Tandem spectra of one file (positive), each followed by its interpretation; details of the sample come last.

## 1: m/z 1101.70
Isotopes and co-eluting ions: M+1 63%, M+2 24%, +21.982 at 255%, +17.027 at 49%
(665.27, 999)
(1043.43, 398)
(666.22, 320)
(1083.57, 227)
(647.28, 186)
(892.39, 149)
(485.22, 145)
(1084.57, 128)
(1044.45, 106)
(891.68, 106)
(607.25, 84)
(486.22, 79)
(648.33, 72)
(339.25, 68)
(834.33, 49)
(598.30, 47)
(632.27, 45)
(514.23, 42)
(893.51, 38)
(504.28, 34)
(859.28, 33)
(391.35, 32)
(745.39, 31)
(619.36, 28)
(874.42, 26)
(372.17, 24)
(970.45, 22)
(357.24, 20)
[M+H]+ of C60H92N8O11; a weak lead is Aureobasidin A, CCC(C)C1NC(=O)C2CCCN2C(=O)C(Cc2ccccc2)N(C)C(=O)C(Cc2ccccc2)NC(=O)C(C(C)C)N(C)C(=O)C(C(C)CC)OC(=O)C(C(C)(C)O)N(C)C(=O)C(CC(C)C)NC(=O)C(C(C)C)N(C)C1=O or something close to it. (p = 0.56). Retention time: 14.9 min. Collision energy 35.
Structure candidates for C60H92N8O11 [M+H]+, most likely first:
- 0.56 Aureobasidin A, CCC(C)C1NC(=O)C2CCCN2C(=O)C(Cc2ccccc2)N(C)C(=O)C(Cc2ccccc2)NC(=O)C(C(C)C)N(C)C(=O)C(C(C)CC)OC(=O)C(C(C)(C)O)N(C)C(=O)C(CC(C)C)NC(=O)C(C(C)C)N(C)C1=O
- 0.44 none of these

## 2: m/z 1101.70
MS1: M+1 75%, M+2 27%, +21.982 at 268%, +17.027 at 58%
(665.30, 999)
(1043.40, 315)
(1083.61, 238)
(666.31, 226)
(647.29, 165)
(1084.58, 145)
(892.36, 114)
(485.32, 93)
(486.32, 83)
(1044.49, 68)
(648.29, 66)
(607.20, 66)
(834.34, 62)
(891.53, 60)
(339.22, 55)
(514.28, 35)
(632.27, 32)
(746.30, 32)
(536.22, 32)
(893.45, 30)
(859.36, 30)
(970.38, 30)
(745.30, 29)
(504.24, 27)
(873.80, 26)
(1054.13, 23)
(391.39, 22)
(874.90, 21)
[M+H]+ of C60H92N8O11; a weak lead is Aureobasidin A, CCC(C)C1NC(=O)C2CCCN2C(=O)C(Cc2ccccc2)N(C)C(=O)C(Cc2ccccc2)NC(=O)C(C(C)C)N(C)C(=O)C(C(C)CC)OC(=O)C(C(C)(C)O)N(C)C(=O)C(CC(C)C)NC(=O)C(C(C)C)N(C)C1=O or something close to it. (p = 0.56). Retention time: 14.9 min. Collision energy 35.
Structure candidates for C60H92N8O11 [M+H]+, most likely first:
- 0.56 Aureobasidin A, CCC(C)C1NC(=O)C2CCCN2C(=O)C(Cc2ccccc2)N(C)C(=O)C(Cc2ccccc2)NC(=O)C(C(C)C)N(C)C(=O)C(C(C)CC)OC(=O)C(C(C)(C)O)N(C)C(=O)C(CC(C)C)NC(=O)C(C(C)C)N(C)C1=O
- 0.44 none of these

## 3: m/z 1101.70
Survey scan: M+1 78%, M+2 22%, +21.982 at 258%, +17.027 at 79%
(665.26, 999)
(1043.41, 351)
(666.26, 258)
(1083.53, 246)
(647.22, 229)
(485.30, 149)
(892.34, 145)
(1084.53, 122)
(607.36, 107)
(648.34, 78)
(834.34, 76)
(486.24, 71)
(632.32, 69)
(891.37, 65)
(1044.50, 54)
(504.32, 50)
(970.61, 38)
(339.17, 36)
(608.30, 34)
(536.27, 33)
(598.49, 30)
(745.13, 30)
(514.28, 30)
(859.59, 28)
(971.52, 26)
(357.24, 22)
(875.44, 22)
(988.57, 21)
[M+H]+ of C60H92N8O11; a weak lead is Aureobasidin A, CCC(C)C1NC(=O)C2CCCN2C(=O)C(Cc2ccccc2)N(C)C(=O)C(Cc2ccccc2)NC(=O)C(C(C)C)N(C)C(=O)C(C(C)CC)OC(=O)C(C(C)(C)O)N(C)C(=O)C(CC(C)C)NC(=O)C(C(C)C)N(C)C1=O or something close to it. This scan alone may not settle the call. (p = 0.52). Retention time: 14.9 min. Collision energy 35.
Structure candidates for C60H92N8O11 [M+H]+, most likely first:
- 0.52 Aureobasidin A, CCC(C)C1NC(=O)C2CCCN2C(=O)C(Cc2ccccc2)N(C)C(=O)C(Cc2ccccc2)NC(=O)C(C(C)C)N(C)C(=O)C(C(C)CC)OC(=O)C(C(C)(C)O)N(C)C(=O)C(CC(C)C)NC(=O)C(C(C)C)N(C)C1=O
- 0.04 CCC(C)C1OC(=O)C(C(C)(C)O)N(C)C(=O)C(CC(C)C)NC(=O)C(C(C)C)N(C)C(=O)C(CC(C)C)NC(=O)C2CCCN2C(=O)C(Cc2ccccc2)N(C)C(=O)C(Cc2ccccc2)NC(=O)C(C(C)C)N(C)C1=O
- 0.44 none of these

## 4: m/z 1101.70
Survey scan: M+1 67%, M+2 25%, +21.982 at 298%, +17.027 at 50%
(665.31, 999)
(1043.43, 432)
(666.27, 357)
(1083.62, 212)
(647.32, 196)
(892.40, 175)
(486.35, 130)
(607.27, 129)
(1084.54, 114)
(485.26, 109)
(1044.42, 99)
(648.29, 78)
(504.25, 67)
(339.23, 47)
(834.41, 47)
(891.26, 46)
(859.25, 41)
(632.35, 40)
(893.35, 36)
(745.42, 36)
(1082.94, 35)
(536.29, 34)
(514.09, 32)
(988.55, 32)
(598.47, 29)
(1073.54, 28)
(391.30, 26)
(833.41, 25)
[M+H]+ of C60H92N8O11; a weak lead is Aureobasidin A, CCC(C)C1NC(=O)C2CCCN2C(=O)C(Cc2ccccc2)N(C)C(=O)C(Cc2ccccc2)NC(=O)C(C(C)C)N(C)C(=O)C(C(C)CC)OC(=O)C(C(C)(C)O)N(C)C(=O)C(CC(C)C)NC(=O)C(C(C)C)N(C)C1=O or something close to it. (p = 0.56). Retention time: 14.9 min. Collision energy 35.
Structure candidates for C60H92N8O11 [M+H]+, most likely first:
- 0.56 Aureobasidin A, CCC(C)C1NC(=O)C2CCCN2C(=O)C(Cc2ccccc2)N(C)C(=O)C(Cc2ccccc2)NC(=O)C(C(C)C)N(C)C(=O)C(C(C)CC)OC(=O)C(C(C)(C)O)N(C)C(=O)C(CC(C)C)NC(=O)C(C(C)C)N(C)C1=O
- 0.44 none of these

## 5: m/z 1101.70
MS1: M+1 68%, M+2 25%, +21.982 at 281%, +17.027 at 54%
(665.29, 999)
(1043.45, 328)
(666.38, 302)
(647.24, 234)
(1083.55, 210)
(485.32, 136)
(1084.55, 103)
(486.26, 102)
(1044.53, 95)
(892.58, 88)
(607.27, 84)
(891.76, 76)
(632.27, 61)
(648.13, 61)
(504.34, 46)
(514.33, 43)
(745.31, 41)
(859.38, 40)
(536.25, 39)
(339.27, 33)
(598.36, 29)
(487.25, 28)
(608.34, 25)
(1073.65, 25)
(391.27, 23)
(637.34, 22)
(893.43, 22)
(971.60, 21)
[M+H]+ of C60H92N8O11; a weak lead is Aureobasidin A, CCC(C)C1NC(=O)C2CCCN2C(=O)C(Cc2ccccc2)N(C)C(=O)C(Cc2ccccc2)NC(=O)C(C(C)C)N(C)C(=O)C(C(C)CC)OC(=O)C(C(C)(C)O)N(C)C(=O)C(CC(C)C)NC(=O)C(C(C)C)N(C)C1=O or something close to it. (p = 0.56). Retention time: 14.9 min. Collision energy 35.
Structure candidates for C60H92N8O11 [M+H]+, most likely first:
- 0.56 Aureobasidin A, CCC(C)C1NC(=O)C2CCCN2C(=O)C(Cc2ccccc2)N(C)C(=O)C(Cc2ccccc2)NC(=O)C(C(C)C)N(C)C(=O)C(C(C)CC)OC(=O)C(C(C)(C)O)N(C)C(=O)C(CC(C)C)NC(=O)C(C(C)C)N(C)C1=O
- 0.44 none of these

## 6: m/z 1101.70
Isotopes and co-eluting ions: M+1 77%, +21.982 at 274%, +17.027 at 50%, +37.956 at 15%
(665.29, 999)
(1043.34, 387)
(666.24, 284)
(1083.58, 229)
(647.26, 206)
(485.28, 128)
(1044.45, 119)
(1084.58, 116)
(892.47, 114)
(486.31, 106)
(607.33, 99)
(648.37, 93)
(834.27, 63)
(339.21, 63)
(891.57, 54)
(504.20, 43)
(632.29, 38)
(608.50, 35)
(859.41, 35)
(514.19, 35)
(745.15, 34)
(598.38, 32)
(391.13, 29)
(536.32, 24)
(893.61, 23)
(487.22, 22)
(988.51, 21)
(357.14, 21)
[M+H]+ of C60H92N8O11; a weak lead is Aureobasidin A, CCC(C)C1NC(=O)C2CCCN2C(=O)C(Cc2ccccc2)N(C)C(=O)C(Cc2ccccc2)NC(=O)C(C(C)C)N(C)C(=O)C(C(C)CC)OC(=O)C(C(C)(C)O)N(C)C(=O)C(CC(C)C)NC(=O)C(C(C)C)N(C)C1=O or something close to it. (p = 0.56). Retention time: 15.0 min. Collision energy 35.
Structure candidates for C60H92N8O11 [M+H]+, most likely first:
- 0.56 Aureobasidin A, CCC(C)C1NC(=O)C2CCCN2C(=O)C(Cc2ccccc2)N(C)C(=O)C(Cc2ccccc2)NC(=O)C(C(C)C)N(C)C(=O)C(C(C)CC)OC(=O)C(C(C)(C)O)N(C)C(=O)C(CC(C)C)NC(=O)C(C(C)C)N(C)C1=O
- 0.05 CCC(C)C1OC(=O)C(C(C)(C)O)N(C)C(=O)C(CC(C)C)NC(=O)C(C(C)C)N(C)C(=O)C(CC(C)C)NC(=O)C2CCCN2C(=O)C(Cc2ccccc2)N(C)C(=O)C(Cc2ccccc2)NC(=O)C(C(C)C)N(C)C1=O
- 0.39 none of these

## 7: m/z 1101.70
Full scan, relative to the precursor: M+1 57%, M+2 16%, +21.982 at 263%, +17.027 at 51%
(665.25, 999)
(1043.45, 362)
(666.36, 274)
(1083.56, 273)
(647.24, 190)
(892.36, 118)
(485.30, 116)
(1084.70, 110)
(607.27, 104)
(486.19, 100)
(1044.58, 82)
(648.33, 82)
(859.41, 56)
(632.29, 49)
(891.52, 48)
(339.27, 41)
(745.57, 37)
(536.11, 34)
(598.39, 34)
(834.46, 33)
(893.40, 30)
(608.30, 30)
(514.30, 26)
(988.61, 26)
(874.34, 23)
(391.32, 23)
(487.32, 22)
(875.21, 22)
[M+H]+ of C60H92N8O11; a weak lead is Aureobasidin A, CCC(C)C1NC(=O)C2CCCN2C(=O)C(Cc2ccccc2)N(C)C(=O)C(Cc2ccccc2)NC(=O)C(C(C)C)N(C)C(=O)C(C(C)CC)OC(=O)C(C(C)(C)O)N(C)C(=O)C(CC(C)C)NC(=O)C(C(C)C)N(C)C1=O or something close to it. This scan alone may not settle the call. (p = 0.52). Retention time: 15.0 min. Collision energy 35.
Structure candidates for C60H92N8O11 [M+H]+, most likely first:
- 0.52 Aureobasidin A, CCC(C)C1NC(=O)C2CCCN2C(=O)C(Cc2ccccc2)N(C)C(=O)C(Cc2ccccc2)NC(=O)C(C(C)C)N(C)C(=O)C(C(C)CC)OC(=O)C(C(C)(C)O)N(C)C(=O)C(CC(C)C)NC(=O)C(C(C)C)N(C)C1=O
- 0.04 CCC(C)C1OC(=O)C(C(C)(C)O)N(C)C(=O)C(CC(C)C)NC(=O)C(C(C)C)N(C)C(=O)C(CC(C)C)NC(=O)C2CCCN2C(=O)C(Cc2ccccc2)N(C)C(=O)C(Cc2ccccc2)NC(=O)C(C(C)C)N(C)C1=O
- 0.44 none of these

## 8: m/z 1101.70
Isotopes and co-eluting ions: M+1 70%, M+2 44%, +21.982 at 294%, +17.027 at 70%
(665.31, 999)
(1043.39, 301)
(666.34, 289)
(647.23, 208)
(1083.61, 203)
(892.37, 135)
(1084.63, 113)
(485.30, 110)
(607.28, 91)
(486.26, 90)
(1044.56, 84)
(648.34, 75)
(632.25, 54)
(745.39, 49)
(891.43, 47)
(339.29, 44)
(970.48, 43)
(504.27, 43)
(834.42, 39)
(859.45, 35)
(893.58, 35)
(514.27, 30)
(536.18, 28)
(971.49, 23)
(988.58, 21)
[M+H]+ of C60H92N8O11; a weak lead is Aureobasidin A, CCC(C)C1NC(=O)C2CCCN2C(=O)C(Cc2ccccc2)N(C)C(=O)C(Cc2ccccc2)NC(=O)C(C(C)C)N(C)C(=O)C(C(C)CC)OC(=O)C(C(C)(C)O)N(C)C(=O)C(CC(C)C)NC(=O)C(C(C)C)N(C)C1=O or something close to it. (p = 0.56). Retention time: 15.0 min. Collision energy 35.
Structure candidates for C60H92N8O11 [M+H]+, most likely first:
- 0.56 Aureobasidin A, CCC(C)C1NC(=O)C2CCCN2C(=O)C(Cc2ccccc2)N(C)C(=O)C(Cc2ccccc2)NC(=O)C(C(C)C)N(C)C(=O)C(C(C)CC)OC(=O)C(C(C)(C)O)N(C)C(=O)C(CC(C)C)NC(=O)C(C(C)C)N(C)C1=O
- 0.44 none of these

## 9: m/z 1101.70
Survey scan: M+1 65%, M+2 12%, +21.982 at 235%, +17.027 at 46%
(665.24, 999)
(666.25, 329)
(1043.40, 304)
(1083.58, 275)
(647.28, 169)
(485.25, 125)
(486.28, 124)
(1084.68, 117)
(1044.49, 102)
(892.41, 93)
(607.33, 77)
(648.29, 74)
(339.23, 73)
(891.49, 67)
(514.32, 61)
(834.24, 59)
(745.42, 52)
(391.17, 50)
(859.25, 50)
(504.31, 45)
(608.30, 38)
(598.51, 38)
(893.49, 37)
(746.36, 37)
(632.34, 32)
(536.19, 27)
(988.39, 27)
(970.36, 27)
[M+H]+ of C60H92N8O11; a weak lead is Aureobasidin A, CCC(C)C1NC(=O)C2CCCN2C(=O)C(Cc2ccccc2)N(C)C(=O)C(Cc2ccccc2)NC(=O)C(C(C)C)N(C)C(=O)C(C(C)CC)OC(=O)C(C(C)(C)O)N(C)C(=O)C(CC(C)C)NC(=O)C(C(C)C)N(C)C1=O or something close to it. This scan alone may not settle the call. (p = 0.52). Retention time: 15.0 min. Collision energy 35.
Structure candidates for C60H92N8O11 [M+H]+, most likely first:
- 0.52 Aureobasidin A, CCC(C)C1NC(=O)C2CCCN2C(=O)C(Cc2ccccc2)N(C)C(=O)C(Cc2ccccc2)NC(=O)C(C(C)C)N(C)C(=O)C(C(C)CC)OC(=O)C(C(C)(C)O)N(C)C(=O)C(CC(C)C)NC(=O)C(C(C)C)N(C)C1=O
- 0.04 CCC(C)C1OC(=O)C(C(C)(C)O)N(C)C(=O)C(CC(C)C)NC(=O)C(C(C)C)N(C)C(=O)C(CC(C)C)NC(=O)C2CCCN2C(=O)C(Cc2ccccc2)N(C)C(=O)C(Cc2ccccc2)NC(=O)C(C(C)C)N(C)C1=O
- 0.44 none of these

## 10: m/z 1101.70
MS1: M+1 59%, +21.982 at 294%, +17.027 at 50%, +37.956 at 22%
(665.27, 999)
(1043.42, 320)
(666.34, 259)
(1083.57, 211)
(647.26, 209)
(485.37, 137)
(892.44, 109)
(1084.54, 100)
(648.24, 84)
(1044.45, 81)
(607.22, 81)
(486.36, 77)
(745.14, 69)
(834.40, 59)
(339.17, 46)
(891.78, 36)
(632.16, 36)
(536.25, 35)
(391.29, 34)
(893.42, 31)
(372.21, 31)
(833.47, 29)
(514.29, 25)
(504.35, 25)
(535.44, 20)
[M+H]+ of C60H92N8O11; a weak lead is Aureobasidin A, CCC(C)C1NC(=O)C2CCCN2C(=O)C(Cc2ccccc2)N(C)C(=O)C(Cc2ccccc2)NC(=O)C(C(C)C)N(C)C(=O)C(C(C)CC)OC(=O)C(C(C)(C)O)N(C)C(=O)C(CC(C)C)NC(=O)C(C(C)C)N(C)C1=O or something close to it. This scan alone may not settle the call. (p = 0.52). Retention time: 15.0 min. Collision energy 35.
Structure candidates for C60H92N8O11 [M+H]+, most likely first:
- 0.52 Aureobasidin A, CCC(C)C1NC(=O)C2CCCN2C(=O)C(Cc2ccccc2)N(C)C(=O)C(Cc2ccccc2)NC(=O)C(C(C)C)N(C)C(=O)C(C(C)CC)OC(=O)C(C(C)(C)O)N(C)C(=O)C(CC(C)C)NC(=O)C(C(C)C)N(C)C1=O
- 0.04 CCC(C)C1OC(=O)C(C(C)(C)O)N(C)C(=O)C(CC(C)C)NC(=O)C(C(C)C)N(C)C(=O)C(CC(C)C)NC(=O)C2CCCN2C(=O)C(Cc2ccccc2)N(C)C(=O)C(Cc2ccccc2)NC(=O)C(C(C)C)N(C)C1=O
- 0.44 none of these

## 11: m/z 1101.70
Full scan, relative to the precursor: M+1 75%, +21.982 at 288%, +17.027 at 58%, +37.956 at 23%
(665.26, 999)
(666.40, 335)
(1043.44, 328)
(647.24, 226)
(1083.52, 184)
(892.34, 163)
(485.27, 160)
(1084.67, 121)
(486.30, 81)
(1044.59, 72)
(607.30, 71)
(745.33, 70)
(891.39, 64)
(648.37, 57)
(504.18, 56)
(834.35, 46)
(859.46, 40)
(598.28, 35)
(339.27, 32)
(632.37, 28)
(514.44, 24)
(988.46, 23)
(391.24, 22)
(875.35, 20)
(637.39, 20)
[M+H]+ of C60H92N8O11; a weak lead is Aureobasidin A, CCC(C)C1NC(=O)C2CCCN2C(=O)C(Cc2ccccc2)N(C)C(=O)C(Cc2ccccc2)NC(=O)C(C(C)C)N(C)C(=O)C(C(C)CC)OC(=O)C(C(C)(C)O)N(C)C(=O)C(CC(C)C)NC(=O)C(C(C)C)N(C)C1=O or something close to it. (p = 0.56). Retention time: 15.0 min. Collision energy 35.
Structure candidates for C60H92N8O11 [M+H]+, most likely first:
- 0.56 Aureobasidin A, CCC(C)C1NC(=O)C2CCCN2C(=O)C(Cc2ccccc2)N(C)C(=O)C(Cc2ccccc2)NC(=O)C(C(C)C)N(C)C(=O)C(C(C)CC)OC(=O)C(C(C)(C)O)N(C)C(=O)C(CC(C)C)NC(=O)C(C(C)C)N(C)C1=O
- 0.44 none of these

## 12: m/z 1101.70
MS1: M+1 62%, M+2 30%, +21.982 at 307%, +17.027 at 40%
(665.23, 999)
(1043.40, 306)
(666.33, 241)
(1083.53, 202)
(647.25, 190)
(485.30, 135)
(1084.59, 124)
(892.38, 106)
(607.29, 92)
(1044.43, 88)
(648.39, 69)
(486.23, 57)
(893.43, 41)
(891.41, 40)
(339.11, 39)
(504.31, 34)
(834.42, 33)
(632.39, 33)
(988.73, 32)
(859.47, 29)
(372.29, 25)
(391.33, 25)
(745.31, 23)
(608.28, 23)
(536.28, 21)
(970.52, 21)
[M+H]+ of C60H92N8O11; a weak lead is Aureobasidin A, CCC(C)C1NC(=O)C2CCCN2C(=O)C(Cc2ccccc2)N(C)C(=O)C(Cc2ccccc2)NC(=O)C(C(C)C)N(C)C(=O)C(C(C)CC)OC(=O)C(C(C)(C)O)N(C)C(=O)C(CC(C)C)NC(=O)C(C(C)C)N(C)C1=O or something close to it. This scan alone may not settle the call. (p = 0.52). Retention time: 15.1 min. Collision energy 35.
Structure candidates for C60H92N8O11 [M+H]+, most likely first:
- 0.52 Aureobasidin A, CCC(C)C1NC(=O)C2CCCN2C(=O)C(Cc2ccccc2)N(C)C(=O)C(Cc2ccccc2)NC(=O)C(C(C)C)N(C)C(=O)C(C(C)CC)OC(=O)C(C(C)(C)O)N(C)C(=O)C(CC(C)C)NC(=O)C(C(C)C)N(C)C1=O
- 0.04 CCC(C)C1OC(=O)C(C(C)(C)O)N(C)C(=O)C(CC(C)C)NC(=O)C(C(C)C)N(C)C(=O)C(CC(C)C)NC(=O)C2CCCN2C(=O)C(Cc2ccccc2)N(C)C(=O)C(Cc2ccccc2)NC(=O)C(C(C)C)N(C)C1=O
- 0.44 none of these

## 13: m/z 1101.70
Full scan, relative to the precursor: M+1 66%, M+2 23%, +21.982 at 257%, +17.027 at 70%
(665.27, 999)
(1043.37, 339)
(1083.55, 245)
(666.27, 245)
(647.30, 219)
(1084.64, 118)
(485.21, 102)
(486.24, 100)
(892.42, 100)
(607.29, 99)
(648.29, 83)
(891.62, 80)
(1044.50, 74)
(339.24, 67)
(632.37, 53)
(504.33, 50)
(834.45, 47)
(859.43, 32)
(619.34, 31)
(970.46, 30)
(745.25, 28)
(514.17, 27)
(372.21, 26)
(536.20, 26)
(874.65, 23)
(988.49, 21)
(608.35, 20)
[M+H]+ of C60H92N8O11; a weak lead is Aureobasidin A, CCC(C)C1NC(=O)C2CCCN2C(=O)C(Cc2ccccc2)N(C)C(=O)C(Cc2ccccc2)NC(=O)C(C(C)C)N(C)C(=O)C(C(C)CC)OC(=O)C(C(C)(C)O)N(C)C(=O)C(CC(C)C)NC(=O)C(C(C)C)N(C)C1=O or something close to it. This scan alone may not settle the call. (p = 0.52). Retention time: 15.1 min. Collision energy 35.
Structure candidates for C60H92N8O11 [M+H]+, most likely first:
- 0.52 Aureobasidin A, CCC(C)C1NC(=O)C2CCCN2C(=O)C(Cc2ccccc2)N(C)C(=O)C(Cc2ccccc2)NC(=O)C(C(C)C)N(C)C(=O)C(C(C)CC)OC(=O)C(C(C)(C)O)N(C)C(=O)C(CC(C)C)NC(=O)C(C(C)C)N(C)C1=O
- 0.03 CCC(C)C1OC(=O)C(C(C)(C)O)N(C)C(=O)C(CC(C)C)NC(=O)C(C(C)C)N(C)C(=O)C(CC(C)C)NC(=O)C2CCCN2C(=O)C(Cc2ccccc2)N(C)C(=O)C(Cc2ccccc2)NC(=O)C(C(C)C)N(C)C1=O
- 0.45 none of these

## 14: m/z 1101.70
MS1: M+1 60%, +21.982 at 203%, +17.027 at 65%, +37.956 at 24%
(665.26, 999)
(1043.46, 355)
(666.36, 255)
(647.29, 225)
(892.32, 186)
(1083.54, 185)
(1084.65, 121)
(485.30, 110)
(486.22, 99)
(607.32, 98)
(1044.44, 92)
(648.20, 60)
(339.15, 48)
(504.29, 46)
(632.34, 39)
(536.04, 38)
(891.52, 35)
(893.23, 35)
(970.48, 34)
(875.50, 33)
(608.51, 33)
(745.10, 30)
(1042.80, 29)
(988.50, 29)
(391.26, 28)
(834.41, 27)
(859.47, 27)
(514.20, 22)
[M+H]+ of C60H92N8O11; a weak lead is Aureobasidin A, CCC(C)C1NC(=O)C2CCCN2C(=O)C(Cc2ccccc2)N(C)C(=O)C(Cc2ccccc2)NC(=O)C(C(C)C)N(C)C(=O)C(C(C)CC)OC(=O)C(C(C)(C)O)N(C)C(=O)C(CC(C)C)NC(=O)C(C(C)C)N(C)C1=O or something close to it. This scan alone may not settle the call. (p = 0.52). Retention time: 15.1 min. Collision energy 35.
Structure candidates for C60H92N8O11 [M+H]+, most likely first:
- 0.52 Aureobasidin A, CCC(C)C1NC(=O)C2CCCN2C(=O)C(Cc2ccccc2)N(C)C(=O)C(Cc2ccccc2)NC(=O)C(C(C)C)N(C)C(=O)C(C(C)CC)OC(=O)C(C(C)(C)O)N(C)C(=O)C(CC(C)C)NC(=O)C(C(C)C)N(C)C1=O
- 0.03 CCC(C)C1OC(=O)C(C(C)(C)O)N(C)C(=O)C(CC(C)C)NC(=O)C(C(C)C)N(C)C(=O)C(CC(C)C)NC(=O)C2CCCN2C(=O)C(Cc2ccccc2)N(C)C(=O)C(Cc2ccccc2)NC(=O)C(C(C)C)N(C)C1=O
- 0.45 none of these

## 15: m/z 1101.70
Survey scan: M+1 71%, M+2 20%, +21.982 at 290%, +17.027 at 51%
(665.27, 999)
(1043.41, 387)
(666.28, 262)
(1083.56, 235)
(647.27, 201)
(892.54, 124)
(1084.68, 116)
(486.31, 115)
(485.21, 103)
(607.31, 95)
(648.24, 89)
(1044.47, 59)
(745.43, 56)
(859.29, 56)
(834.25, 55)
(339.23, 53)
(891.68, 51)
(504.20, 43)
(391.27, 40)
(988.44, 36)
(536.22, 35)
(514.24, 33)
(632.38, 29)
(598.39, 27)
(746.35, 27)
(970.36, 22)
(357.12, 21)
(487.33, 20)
[M+H]+ of C60H92N8O11; a weak lead is Aureobasidin A, CCC(C)C1NC(=O)C2CCCN2C(=O)C(Cc2ccccc2)N(C)C(=O)C(Cc2ccccc2)NC(=O)C(C(C)C)N(C)C(=O)C(C(C)CC)OC(=O)C(C(C)(C)O)N(C)C(=O)C(CC(C)C)NC(=O)C(C(C)C)N(C)C1=O or something close to it. This scan alone may not settle the call. (p = 0.52). Retention time: 15.1 min. Collision energy 35.
Structure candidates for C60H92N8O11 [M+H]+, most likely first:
- 0.52 Aureobasidin A, CCC(C)C1NC(=O)C2CCCN2C(=O)C(Cc2ccccc2)N(C)C(=O)C(Cc2ccccc2)NC(=O)C(C(C)C)N(C)C(=O)C(C(C)CC)OC(=O)C(C(C)(C)O)N(C)C(=O)C(CC(C)C)NC(=O)C(C(C)C)N(C)C1=O
- 0.04 CCC(C)C1OC(=O)C(C(C)(C)O)N(C)C(=O)C(CC(C)C)NC(=O)C(C(C)C)N(C)C(=O)C(CC(C)C)NC(=O)C2CCCN2C(=O)C(Cc2ccccc2)N(C)C(=O)C(Cc2ccccc2)NC(=O)C(C(C)C)N(C)C1=O
- 0.44 none of these

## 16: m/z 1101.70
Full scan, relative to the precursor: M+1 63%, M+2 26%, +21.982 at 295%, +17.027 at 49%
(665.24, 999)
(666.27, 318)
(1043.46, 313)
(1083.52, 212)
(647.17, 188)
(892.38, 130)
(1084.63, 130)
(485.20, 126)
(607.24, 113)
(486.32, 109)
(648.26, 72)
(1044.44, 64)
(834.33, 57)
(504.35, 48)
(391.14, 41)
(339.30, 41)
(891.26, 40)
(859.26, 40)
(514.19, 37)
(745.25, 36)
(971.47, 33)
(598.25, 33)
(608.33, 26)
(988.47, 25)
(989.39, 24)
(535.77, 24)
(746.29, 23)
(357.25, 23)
[M+H]+ of C60H92N8O11; a weak lead is Aureobasidin A, CCC(C)C1NC(=O)C2CCCN2C(=O)C(Cc2ccccc2)N(C)C(=O)C(Cc2ccccc2)NC(=O)C(C(C)C)N(C)C(=O)C(C(C)CC)OC(=O)C(C(C)(C)O)N(C)C(=O)C(CC(C)C)NC(=O)C(C(C)C)N(C)C1=O or something close to it. This scan alone may not settle the call. (p = 0.52). Retention time: 15.1 min. Collision energy 35.
Structure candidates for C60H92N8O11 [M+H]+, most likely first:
- 0.52 Aureobasidin A, CCC(C)C1NC(=O)C2CCCN2C(=O)C(Cc2ccccc2)N(C)C(=O)C(Cc2ccccc2)NC(=O)C(C(C)C)N(C)C(=O)C(C(C)CC)OC(=O)C(C(C)(C)O)N(C)C(=O)C(CC(C)C)NC(=O)C(C(C)C)N(C)C1=O
- 0.04 CCC(C)C1OC(=O)C(C(C)(C)O)N(C)C(=O)C(CC(C)C)NC(=O)C(C(C)C)N(C)C(=O)C(CC(C)C)NC(=O)C2CCCN2C(=O)C(Cc2ccccc2)N(C)C(=O)C(Cc2ccccc2)NC(=O)C(C(C)C)N(C)C1=O
- 0.44 none of these

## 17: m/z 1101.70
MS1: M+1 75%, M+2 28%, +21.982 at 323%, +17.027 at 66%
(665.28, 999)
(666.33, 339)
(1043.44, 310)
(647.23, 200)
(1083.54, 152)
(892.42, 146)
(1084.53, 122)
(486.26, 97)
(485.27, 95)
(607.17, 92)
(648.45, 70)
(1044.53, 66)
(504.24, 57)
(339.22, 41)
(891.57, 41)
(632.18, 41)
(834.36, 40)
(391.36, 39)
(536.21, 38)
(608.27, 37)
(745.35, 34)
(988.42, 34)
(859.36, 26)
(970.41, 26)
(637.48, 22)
[M+H]+ of C60H92N8O11; a weak lead is Aureobasidin A, CCC(C)C1NC(=O)C2CCCN2C(=O)C(Cc2ccccc2)N(C)C(=O)C(Cc2ccccc2)NC(=O)C(C(C)C)N(C)C(=O)C(C(C)CC)OC(=O)C(C(C)(C)O)N(C)C(=O)C(CC(C)C)NC(=O)C(C(C)C)N(C)C1=O or something close to it. This scan alone may not settle the call. (p = 0.52). Retention time: 15.1 min. Collision energy 35.
Structure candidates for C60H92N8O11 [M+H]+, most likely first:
- 0.52 Aureobasidin A, CCC(C)C1NC(=O)C2CCCN2C(=O)C(Cc2ccccc2)N(C)C(=O)C(Cc2ccccc2)NC(=O)C(C(C)C)N(C)C(=O)C(C(C)CC)OC(=O)C(C(C)(C)O)N(C)C(=O)C(CC(C)C)NC(=O)C(C(C)C)N(C)C1=O
- 0.04 CCC(C)C1OC(=O)C(C(C)(C)O)N(C)C(=O)C(CC(C)C)NC(=O)C(C(C)C)N(C)C(=O)C(CC(C)C)NC(=O)C2CCCN2C(=O)C(Cc2ccccc2)N(C)C(=O)C(Cc2ccccc2)NC(=O)C(C(C)C)N(C)C1=O
- 0.44 none of these

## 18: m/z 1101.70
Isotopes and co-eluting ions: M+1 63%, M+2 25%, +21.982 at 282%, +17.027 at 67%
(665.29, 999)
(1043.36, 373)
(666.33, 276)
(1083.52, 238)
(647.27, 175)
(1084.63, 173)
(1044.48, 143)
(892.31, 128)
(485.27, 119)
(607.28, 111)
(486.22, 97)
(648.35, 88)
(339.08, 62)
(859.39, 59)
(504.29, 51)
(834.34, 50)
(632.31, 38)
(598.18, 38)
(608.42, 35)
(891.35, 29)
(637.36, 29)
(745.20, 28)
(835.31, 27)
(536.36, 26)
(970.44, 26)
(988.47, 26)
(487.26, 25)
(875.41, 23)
[M+H]+ of C60H92N8O11; a weak lead is Aureobasidin A, CCC(C)C1NC(=O)C2CCCN2C(=O)C(Cc2ccccc2)N(C)C(=O)C(Cc2ccccc2)NC(=O)C(C(C)C)N(C)C(=O)C(C(C)CC)OC(=O)C(C(C)(C)O)N(C)C(=O)C(CC(C)C)NC(=O)C(C(C)C)N(C)C1=O or something close to it. This scan alone may not settle the call. (p = 0.52). Retention time: 15.2 min. Collision energy 35.
Structure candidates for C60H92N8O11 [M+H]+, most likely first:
- 0.52 Aureobasidin A, CCC(C)C1NC(=O)C2CCCN2C(=O)C(Cc2ccccc2)N(C)C(=O)C(Cc2ccccc2)NC(=O)C(C(C)C)N(C)C(=O)C(C(C)CC)OC(=O)C(C(C)(C)O)N(C)C(=O)C(CC(C)C)NC(=O)C(C(C)C)N(C)C1=O
- 0.03 CCC(C)C1OC(=O)C(C(C)(C)O)N(C)C(=O)C(CC(C)C)NC(=O)C(C(C)C)N(C)C(=O)C(CC(C)C)NC(=O)C2CCCN2C(=O)C(Cc2ccccc2)N(C)C(=O)C(Cc2ccccc2)NC(=O)C(C(C)C)N(C)C1=O
- 0.45 none of these

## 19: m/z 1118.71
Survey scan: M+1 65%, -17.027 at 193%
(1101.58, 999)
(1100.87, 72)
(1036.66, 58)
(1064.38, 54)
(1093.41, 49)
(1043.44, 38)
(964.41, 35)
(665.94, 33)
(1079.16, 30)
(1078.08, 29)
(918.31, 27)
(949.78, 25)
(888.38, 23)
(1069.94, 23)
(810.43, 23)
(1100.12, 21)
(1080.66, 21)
Tentative composition C60H96N9O11+. Another ion of the same compound would help confirm this. Retention time: 15.2 min. Collision energy 35.

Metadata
Listed for the study as a whole: Arabidopsis thaliana, blank sample
MS platform: LTQ-FT (Thermo Fisher Scientific)
Run details: organism: Arabidopsis thaliana; genotype: wild-type; tissue: leaf; ecotype: Col-0
Dataset: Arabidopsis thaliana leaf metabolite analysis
